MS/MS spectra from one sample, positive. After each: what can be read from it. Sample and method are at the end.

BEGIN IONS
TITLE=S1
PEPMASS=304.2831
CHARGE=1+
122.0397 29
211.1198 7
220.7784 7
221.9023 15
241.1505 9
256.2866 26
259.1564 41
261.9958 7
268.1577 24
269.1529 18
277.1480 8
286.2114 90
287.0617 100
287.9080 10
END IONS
Composition C17H38NO3+; not identified further. A better scan would help confirm this. Some main peaks are unassigned, so the spectrum may be mixed. RT = 491 s

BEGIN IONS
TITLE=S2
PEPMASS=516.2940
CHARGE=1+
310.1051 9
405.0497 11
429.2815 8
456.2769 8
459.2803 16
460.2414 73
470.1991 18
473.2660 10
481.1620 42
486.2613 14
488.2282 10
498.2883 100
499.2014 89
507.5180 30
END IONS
Ion formula probably C26H46NO7S+. Some main peaks are unassigned, so the spectrum may be mixed. RT = 559 s

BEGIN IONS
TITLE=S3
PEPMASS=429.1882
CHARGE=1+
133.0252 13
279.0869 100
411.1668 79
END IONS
Ion formula probably C24H29O7+. A better scan would help confirm this. RT = 581 s

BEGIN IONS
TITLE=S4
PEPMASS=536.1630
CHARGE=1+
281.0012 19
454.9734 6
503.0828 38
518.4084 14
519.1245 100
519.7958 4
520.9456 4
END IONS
Likely siloxane background ion. A better scan would help confirm this. RT = 483 s

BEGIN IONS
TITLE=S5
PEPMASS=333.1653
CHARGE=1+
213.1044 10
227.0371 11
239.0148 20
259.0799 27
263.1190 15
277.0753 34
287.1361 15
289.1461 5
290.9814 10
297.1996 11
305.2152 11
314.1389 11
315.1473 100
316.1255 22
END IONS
Ion formula probably C17H26NaO5+. A better scan would help confirm this. Some main peaks are unassigned, so the spectrum may be mixed. RT = 567 s

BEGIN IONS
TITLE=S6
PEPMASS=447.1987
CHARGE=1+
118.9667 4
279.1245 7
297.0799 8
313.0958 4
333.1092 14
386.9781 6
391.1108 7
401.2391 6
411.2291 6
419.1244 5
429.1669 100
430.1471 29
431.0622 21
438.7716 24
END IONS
Composition C24H31O8+; not identified further. A better scan would help confirm this. Some main peaks are unassigned, so the spectrum may be mixed. RT = 589 s

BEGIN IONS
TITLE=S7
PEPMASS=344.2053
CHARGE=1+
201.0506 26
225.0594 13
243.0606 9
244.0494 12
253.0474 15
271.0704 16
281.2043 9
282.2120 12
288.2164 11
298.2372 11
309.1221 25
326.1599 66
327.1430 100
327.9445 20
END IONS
Ion formula probably C17H30NO6+. A better scan would help confirm this. Some main peaks are unassigned, so the spectrum may be mixed. RT = 564 s

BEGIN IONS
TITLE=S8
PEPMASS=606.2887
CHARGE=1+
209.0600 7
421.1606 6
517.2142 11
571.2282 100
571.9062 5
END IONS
Ion formula probably C31H44NO11+. A better scan would help confirm this. Some main peaks are unassigned, so the spectrum may be mixed. RT = 545 s

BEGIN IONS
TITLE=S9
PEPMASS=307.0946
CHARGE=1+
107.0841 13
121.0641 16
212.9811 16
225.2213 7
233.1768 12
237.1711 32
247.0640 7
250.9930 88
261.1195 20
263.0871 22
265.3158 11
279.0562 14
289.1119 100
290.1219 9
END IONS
Ion formula probably C19H15O4+. A better scan would help confirm this. Some main peaks are unassigned, so the spectrum may be mixed. RT = 514 s

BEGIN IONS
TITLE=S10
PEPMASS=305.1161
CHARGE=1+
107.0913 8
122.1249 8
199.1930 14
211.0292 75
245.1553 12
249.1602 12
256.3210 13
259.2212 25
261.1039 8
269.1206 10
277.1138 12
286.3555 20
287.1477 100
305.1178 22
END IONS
Composition C20H17O3+; not identified further. A better scan would help confirm this. Some main peaks are unassigned, so the spectrum may be mixed. RT = 556 s

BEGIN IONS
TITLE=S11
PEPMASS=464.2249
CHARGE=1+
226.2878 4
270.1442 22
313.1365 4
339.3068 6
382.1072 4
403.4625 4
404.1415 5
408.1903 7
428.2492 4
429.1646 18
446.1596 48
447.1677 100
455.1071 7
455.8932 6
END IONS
Ion formula probably C24H34NO8+. A better scan would help confirm this. Some main peaks are unassigned, so the spectrum may be mixed. RT = 499 s

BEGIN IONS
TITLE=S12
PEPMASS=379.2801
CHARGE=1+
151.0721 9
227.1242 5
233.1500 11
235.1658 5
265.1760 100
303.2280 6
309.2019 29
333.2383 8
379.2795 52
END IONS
Candidate ion formulas, none certain: C21H40NaO4+, score 0.13. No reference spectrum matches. RT = 559 s

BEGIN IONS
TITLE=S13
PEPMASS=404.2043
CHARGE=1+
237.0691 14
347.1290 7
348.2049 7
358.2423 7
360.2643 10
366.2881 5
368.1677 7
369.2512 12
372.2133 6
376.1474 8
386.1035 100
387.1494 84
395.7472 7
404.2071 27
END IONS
Ion formula probably C22H30NO6+. A better scan would help confirm this. Some main peaks are unassigned, so the spectrum may be mixed. RT = 570 s

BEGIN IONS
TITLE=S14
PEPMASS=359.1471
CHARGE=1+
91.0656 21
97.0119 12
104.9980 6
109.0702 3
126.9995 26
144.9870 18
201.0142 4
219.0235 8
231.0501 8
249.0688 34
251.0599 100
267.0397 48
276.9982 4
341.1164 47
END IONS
Ion formula probably C20H23O6+. A better scan would help confirm this. Some main peaks are unassigned, so the spectrum may be mixed. RT = 487 s

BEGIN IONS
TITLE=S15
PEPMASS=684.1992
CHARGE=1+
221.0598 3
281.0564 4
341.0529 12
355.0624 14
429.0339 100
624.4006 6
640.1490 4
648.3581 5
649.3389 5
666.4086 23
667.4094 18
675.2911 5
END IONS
Likely siloxane background ion. A better scan would help confirm this. RT = 462 s

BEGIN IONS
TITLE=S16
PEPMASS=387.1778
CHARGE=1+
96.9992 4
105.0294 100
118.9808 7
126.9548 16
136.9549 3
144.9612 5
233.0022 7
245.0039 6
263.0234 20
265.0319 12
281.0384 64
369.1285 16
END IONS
Ion formula probably C22H27O6+. Some main peaks are unassigned, so the spectrum may be mixed. RT = 566 s

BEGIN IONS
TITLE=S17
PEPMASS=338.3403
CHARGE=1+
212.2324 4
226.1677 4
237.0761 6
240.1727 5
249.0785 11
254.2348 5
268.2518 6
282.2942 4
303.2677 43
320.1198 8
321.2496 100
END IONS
Ion formula probably C22H44NO+. A better scan would help confirm this. Some main peaks are unassigned, so the spectrum may be mixed. RT = 522 s

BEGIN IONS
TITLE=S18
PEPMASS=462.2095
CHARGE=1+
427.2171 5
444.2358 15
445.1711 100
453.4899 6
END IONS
Composition C24H32NO8+; not identified further. This ion alone may not settle the call. RT = 469 s

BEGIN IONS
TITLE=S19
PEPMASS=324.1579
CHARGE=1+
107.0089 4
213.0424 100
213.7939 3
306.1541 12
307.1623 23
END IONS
Ion formula probably C20H22NO3+. A better scan would help confirm this. RT = 520 s.
Peak formulas, by exact mass: m/z 213.0424 C12H7NO3+•

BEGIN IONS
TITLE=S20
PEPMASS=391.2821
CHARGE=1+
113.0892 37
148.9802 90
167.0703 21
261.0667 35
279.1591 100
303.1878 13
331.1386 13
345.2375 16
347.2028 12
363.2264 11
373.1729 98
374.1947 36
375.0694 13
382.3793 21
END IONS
Likely formula C24H38O4 ([M+H]+, ion C24H39O4+). Some main peaks are unassigned, so the spectrum may be mixed. RT = 474 s

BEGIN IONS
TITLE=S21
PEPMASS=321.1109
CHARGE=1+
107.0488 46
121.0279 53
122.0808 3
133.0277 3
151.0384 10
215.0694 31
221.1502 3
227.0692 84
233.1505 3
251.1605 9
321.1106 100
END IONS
Likely formula C20H16O4 ([M+H]+, ion C20H17O4+). RT = 556 s.
Peak formulas, by exact mass: m/z 321.1106 C20H17O4+ (precursor); m/z 227.0692 C14H11O3+; m/z 215.0694 C13H11O3+; m/z 151.0384 C8H7O3+; m/z 121.0279 C7H5O2+; m/z 107.0488 C7H7O+

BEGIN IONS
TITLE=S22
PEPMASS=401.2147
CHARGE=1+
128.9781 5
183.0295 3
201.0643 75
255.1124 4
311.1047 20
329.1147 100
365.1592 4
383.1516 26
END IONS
Composition C20H33O8+; not identified further. A better scan would help confirm this. Some main peaks are unassigned, so the spectrum may be mixed. RT = 575 s

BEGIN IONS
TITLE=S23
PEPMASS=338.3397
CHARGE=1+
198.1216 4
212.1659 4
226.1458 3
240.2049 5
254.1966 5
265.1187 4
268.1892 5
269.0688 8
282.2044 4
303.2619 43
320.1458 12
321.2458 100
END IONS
Composition C22H44NO+; not identified further. A better scan would help confirm this. Some main peaks are unassigned, so the spectrum may be mixed. RT = 586 s

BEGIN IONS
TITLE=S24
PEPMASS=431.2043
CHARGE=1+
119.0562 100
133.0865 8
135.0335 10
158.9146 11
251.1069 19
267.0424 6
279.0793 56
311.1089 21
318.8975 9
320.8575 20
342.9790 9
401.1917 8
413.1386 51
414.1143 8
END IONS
Composition C24H31O7+; not identified further. A better scan would help confirm this. Some main peaks are unassigned, so the spectrum may be mixed. RT = 466 s

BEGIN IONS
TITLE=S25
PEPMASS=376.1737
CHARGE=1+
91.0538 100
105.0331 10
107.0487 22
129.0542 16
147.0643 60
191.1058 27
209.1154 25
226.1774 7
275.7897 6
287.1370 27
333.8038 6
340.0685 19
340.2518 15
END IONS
Likely formula C20H22O6 ([M+NH4]+, ion C20H26NO6+). RT = 487 s.
Peak formulas, by exact mass: m/z 209.1154 C12H17O3+; m/z 191.1058 C12H15O2+; m/z 147.0643 C6H11O4+; m/z 129.0542 C6H9O3+; m/z 107.0487 C7H7O+; m/z 105.0331 C7H5O+; m/z 91.0538 C7H7+
Candidates for C20H22O6 [M+NH4]+, with the chance of each: OCC(O)C1OC(c2ccccc2)OC2COC(c3ccccc3)OC21: 0.13; OC1COC(c2ccccc2)OC1C(O)C1COC(c2ccccc2)O1: 0.08; OCC1OC(c2ccccc2)OC2C(CO)OC(c3ccccc3)OC12: 0.08; OC(C1COC(c2ccccc2)O1)C(O)C1COC(c2ccccc2)O1: 0.07; OC1COC(c2ccccc2)OC(C2COC(c3ccccc3)O2)C1O: 0.05; other: 0.59

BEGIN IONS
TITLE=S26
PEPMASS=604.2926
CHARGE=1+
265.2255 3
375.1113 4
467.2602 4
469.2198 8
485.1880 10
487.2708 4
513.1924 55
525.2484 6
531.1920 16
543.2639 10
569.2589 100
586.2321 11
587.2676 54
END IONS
Mass differences fit NH3 to 587.2676, H2O + NH3 to 569.2589. Formula: undetermined. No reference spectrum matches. RT = 527 s

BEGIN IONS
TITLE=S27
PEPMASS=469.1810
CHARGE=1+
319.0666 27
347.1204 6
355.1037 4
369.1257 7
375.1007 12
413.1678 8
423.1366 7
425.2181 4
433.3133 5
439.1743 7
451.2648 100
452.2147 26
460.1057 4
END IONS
Ion formula probably C24H30NaO8+. A better scan would help confirm this. Some main peaks are unassigned, so the spectrum may be mixed. RT = 543 s

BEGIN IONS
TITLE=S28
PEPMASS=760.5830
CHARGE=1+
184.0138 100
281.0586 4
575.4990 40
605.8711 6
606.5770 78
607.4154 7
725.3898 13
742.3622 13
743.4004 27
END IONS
Ion formula probably C42H83NO8P+. RT = 552 s.
Peak formulas, by exact mass: m/z 606.5770 C39H76NO3+; m/z 575.4990 C37H67O4+; m/z 184.0138 C7H7NO3P+

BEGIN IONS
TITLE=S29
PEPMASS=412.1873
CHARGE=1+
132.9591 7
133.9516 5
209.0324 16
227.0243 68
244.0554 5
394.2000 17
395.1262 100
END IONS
Ion formula probably C21H31ClNO5+. A better scan would help confirm this. Some main peaks are unassigned, so the spectrum may be mixed. RT = 547 s

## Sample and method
Sample origin: Homo sapiens
MS platform: LTQ Orbitrap Velos
Preparation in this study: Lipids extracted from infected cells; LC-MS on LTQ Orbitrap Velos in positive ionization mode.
Sample: strain: 2B4; time: 36 h post-infection; dose: MOI 5; method: lipidomics, positive ionization, LTQ Orbitrap Velos; treatment: mock infection; material: cells
Dataset: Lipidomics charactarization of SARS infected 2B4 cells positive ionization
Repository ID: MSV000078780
